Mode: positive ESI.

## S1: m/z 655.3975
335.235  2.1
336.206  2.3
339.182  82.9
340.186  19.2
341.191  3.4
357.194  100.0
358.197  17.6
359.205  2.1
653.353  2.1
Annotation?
Ion formula C40H56NaO6+; adduct and structure open. Some main peaks are unassigned, so the spectrum may be mixed. RT = 4.4 min

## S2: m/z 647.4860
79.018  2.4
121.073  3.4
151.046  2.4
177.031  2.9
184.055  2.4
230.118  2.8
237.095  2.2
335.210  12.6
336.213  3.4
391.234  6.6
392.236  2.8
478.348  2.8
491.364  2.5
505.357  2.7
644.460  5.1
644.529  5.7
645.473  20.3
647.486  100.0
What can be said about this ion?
Fragments with one fitting formula: 79.018 C5H3O+. RT = 7.2 min

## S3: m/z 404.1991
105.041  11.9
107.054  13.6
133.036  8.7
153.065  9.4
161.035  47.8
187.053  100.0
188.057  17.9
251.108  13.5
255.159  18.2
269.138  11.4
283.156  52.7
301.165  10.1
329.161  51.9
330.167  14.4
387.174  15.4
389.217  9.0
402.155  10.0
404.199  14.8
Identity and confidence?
No annotation. RT = 3.6 min

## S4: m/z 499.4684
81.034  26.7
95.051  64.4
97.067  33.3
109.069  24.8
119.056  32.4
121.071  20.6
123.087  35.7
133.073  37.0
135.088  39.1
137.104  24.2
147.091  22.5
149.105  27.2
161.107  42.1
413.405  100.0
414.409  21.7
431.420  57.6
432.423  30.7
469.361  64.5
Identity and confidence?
Fragments with one fitting formula: 161.107 C10H13N2+, 81.034 C5H5O+. RT = 7.6 min

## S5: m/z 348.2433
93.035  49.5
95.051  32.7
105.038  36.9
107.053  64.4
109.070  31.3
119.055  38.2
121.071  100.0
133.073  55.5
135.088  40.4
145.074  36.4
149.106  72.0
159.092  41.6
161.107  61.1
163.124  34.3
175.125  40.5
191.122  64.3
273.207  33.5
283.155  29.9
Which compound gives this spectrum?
Fragments with one fitting formula: 161.107 C10H13N2+, 159.092 C10H11N2+. Commonly read as 159.092 (tryptophan immonium), though other structures fit. RT = 4.2 min

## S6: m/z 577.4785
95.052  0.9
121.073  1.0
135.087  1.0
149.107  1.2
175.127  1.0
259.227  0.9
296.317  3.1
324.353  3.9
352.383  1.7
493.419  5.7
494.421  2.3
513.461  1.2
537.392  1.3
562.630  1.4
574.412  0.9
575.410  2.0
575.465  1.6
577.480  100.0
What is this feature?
Precursor loses CH2O2 + H2O to 513.461. RT = 6.9 min

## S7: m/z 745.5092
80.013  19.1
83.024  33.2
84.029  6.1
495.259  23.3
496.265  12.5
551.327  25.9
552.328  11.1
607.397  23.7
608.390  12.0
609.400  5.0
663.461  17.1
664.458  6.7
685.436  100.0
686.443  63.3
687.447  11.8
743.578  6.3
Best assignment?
Fragments with one fitting formula: 83.024 C3H3N2O+, 80.013 C4H2NO+. RT = 8.5 min

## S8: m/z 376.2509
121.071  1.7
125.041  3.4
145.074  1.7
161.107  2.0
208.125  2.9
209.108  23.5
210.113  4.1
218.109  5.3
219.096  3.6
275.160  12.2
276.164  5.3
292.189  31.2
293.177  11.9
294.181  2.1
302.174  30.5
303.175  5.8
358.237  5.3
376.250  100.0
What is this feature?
Fragments with one fitting formula: 161.107 C10H13N2+. RT = 4.5 min

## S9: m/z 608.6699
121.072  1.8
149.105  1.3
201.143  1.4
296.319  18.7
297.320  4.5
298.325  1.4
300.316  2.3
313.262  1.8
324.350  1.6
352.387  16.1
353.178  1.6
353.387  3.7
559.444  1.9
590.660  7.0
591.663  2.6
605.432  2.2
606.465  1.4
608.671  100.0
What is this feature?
No confident match or formula. RT = 6.9 min

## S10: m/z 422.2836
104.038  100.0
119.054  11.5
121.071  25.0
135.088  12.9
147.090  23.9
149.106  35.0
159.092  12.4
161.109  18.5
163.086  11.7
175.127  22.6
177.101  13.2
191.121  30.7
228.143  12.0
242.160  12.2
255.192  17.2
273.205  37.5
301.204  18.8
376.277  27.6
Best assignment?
Precursor loses CH2O2 to 376.277. RT = 4.7 min

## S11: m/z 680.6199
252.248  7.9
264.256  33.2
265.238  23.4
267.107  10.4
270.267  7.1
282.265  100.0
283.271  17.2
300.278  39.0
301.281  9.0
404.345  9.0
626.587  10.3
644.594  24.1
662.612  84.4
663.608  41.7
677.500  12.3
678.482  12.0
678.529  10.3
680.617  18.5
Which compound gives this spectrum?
Tentative composition C42H82NO5+. Some main peaks are unassigned, so the spectrum may be mixed. RT = 7.5 min

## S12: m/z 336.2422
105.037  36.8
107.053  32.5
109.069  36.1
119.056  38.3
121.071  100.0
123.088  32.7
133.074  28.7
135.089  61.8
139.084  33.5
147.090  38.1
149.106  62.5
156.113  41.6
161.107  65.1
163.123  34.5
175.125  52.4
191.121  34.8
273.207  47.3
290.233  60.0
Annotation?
Fragments with one fitting formula: 163.123 C10H15N2+, 161.107 C10H13N2+. RT = 4.3 min

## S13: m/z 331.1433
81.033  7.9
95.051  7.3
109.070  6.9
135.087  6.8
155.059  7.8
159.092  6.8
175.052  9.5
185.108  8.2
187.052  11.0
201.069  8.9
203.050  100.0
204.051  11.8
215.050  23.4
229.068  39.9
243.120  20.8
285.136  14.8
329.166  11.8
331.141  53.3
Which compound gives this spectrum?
Fragments with one fitting formula: 159.092 C10H11N2+. RT = 4.3 min

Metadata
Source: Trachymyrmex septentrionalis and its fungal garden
MS platform: impact HD
This injection: latitude and longitude as deposited: 39.87 N, 74.53 W; material: fungus garden; extract: dichloromethane:methanol 2:1
Dataset: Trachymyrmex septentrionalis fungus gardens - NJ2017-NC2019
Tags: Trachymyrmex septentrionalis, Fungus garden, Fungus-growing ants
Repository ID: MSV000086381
